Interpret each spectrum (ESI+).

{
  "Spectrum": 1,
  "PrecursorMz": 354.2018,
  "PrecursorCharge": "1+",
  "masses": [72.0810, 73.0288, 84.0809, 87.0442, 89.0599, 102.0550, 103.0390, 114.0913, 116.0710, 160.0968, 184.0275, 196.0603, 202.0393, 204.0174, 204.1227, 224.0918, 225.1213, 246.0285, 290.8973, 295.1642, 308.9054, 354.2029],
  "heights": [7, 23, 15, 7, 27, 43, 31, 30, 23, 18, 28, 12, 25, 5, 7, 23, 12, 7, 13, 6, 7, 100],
  "annotation": ["C4H10N+", "C3H5O2+", "C5H10N+", "C4H7O2+", "", "C4H8NO2+", "C4H7O3+", "C6H12NO+", "C5H10NO2+", "C7H14NO3+", "", "C9H10NO4+", "", "", "C9H18NO4+", "C11H14NO4+", "", "", "", "C15H23N2O4+ (loss of C2H5NO)", "", "precursor"]
}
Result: Best ion formula, uncertain: C17H28N3O5+. This scan alone may not settle the call. tR 119 s.

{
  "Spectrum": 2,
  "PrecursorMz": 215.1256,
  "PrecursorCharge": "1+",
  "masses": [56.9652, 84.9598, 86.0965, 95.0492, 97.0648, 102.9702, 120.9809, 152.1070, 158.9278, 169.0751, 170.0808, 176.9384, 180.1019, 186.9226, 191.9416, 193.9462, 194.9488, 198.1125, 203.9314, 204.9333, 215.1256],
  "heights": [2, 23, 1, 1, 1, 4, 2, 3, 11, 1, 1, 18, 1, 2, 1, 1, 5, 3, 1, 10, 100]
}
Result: Reads as inorganic or metal-containing ion. This scan alone may not settle the call. tR 117 s.

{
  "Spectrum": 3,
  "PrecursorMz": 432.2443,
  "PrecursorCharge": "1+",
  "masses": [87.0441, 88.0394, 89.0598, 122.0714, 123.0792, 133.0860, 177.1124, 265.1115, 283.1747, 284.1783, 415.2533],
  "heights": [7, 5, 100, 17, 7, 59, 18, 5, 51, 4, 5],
  "annotation": ["C4H7O2+", "", "C4H9O2+", "", "", "", "C8H17O4+", "", "C12H27O7+", "", ""]
}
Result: Best ion formula, uncertain: C17H38NO11+. tR 120 s.
Chance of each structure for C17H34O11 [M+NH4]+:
OCCOCCOCCOCCOCCOCCOC1OCC(O)C(O)C1O (in silico), p=0.09
O=C(O)OCCOCCOCCOCCOCCOCCOCCOCCO, p=0.08
OCCOCCOCCOCCOCCOCCOC1OC(CO)C(O)C1O (in silico), p=0.04
other, p=0.79

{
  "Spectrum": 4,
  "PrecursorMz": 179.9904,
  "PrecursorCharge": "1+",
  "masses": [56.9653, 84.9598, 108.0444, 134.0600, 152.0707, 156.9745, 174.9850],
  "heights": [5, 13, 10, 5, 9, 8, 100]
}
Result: No confident match or formula. tR 118 s.

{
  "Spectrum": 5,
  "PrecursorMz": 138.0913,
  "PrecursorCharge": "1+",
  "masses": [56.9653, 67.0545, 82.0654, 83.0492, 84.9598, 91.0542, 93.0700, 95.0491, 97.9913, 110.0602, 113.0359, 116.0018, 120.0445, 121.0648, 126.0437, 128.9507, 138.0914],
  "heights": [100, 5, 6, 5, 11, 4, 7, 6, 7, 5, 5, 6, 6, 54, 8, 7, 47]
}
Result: Composition C8H12NO+; not identified further. Some main peaks are unassigned, so the spectrum may be mixed. tR 118 s.

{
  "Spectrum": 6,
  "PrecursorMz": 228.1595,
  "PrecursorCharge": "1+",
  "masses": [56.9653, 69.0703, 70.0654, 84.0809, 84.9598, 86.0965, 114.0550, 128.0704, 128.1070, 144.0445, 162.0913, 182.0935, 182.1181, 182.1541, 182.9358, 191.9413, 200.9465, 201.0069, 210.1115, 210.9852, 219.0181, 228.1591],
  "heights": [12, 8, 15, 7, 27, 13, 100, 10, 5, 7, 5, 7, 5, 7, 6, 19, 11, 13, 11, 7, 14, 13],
  "annotation": ["", "C5H9+", "C4H8N+", "C5H10N+", "", "C5H12N+", "C5H8NO2+", "C6H10NO2+", "C7H14NO+", "", "C10H12NO+ (loss of C2H10O2)", "", "C10H16NO2+ (loss of C2H6O)", "C11H20NO+ (loss of CH2O2)", "", "", "", "", "", "", "", "precursor"]
}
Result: Ion C12H22NO3+, likely [M+H]+ of C12H21NO3; structure open. tR 117 s.

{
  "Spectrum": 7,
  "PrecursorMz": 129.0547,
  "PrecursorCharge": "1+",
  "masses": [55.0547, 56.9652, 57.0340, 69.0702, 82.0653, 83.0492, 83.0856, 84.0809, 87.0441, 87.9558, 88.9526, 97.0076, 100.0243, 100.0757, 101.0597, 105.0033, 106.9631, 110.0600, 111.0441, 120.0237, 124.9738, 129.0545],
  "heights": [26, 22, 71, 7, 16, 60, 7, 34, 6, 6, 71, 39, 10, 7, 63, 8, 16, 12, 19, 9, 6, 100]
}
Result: Neutral losses: H2O to 111.0441, CO to 101.0597, CH2O2 to 83.0492, C2H2O3 to 55.0547. By mass alone: 111.0441 C6H7O2+, 101.0597 C5H9O2+, 87.0441 C4H7O2+, 83.0492 C5H7O+, 69.0702 C5H9+, 57.0340 C3H5O+, 55.0547 C4H7+. tR 117 s.

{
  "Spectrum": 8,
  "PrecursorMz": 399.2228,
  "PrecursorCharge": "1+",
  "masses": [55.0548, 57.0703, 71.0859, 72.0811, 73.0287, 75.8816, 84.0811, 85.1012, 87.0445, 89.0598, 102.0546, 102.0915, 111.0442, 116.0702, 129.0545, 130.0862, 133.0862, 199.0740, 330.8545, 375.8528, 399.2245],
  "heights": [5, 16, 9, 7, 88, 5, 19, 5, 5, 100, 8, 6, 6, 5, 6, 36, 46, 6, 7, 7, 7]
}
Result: By mass alone: 116.0702 C5H10NO2+, 111.0442 C6H7O2+, 102.0915 C5H12NO+, 102.0546 C4H8NO2+, 89.0598 C4H9O2+, 84.0811 C5H10N+, 73.0287 C3H5O2+, 72.0811 C4H10N+, 71.0859 C5H11+, 57.0703 C4H9+, 55.0548 C4H7+. Possible markers: 89.0598 (polyethylene glycol unit), 84.0811 (lysine or pipecolate immonium). Formula candidates: C18H31N4O6+ 0.09. tR 119 s.

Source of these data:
Organism: Homo sapiens
MS platform: Q Exactive
Study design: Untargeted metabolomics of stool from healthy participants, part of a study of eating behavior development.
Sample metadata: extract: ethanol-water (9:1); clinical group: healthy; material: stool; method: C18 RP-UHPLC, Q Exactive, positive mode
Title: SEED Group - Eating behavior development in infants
Tags: Metabolomics
Repository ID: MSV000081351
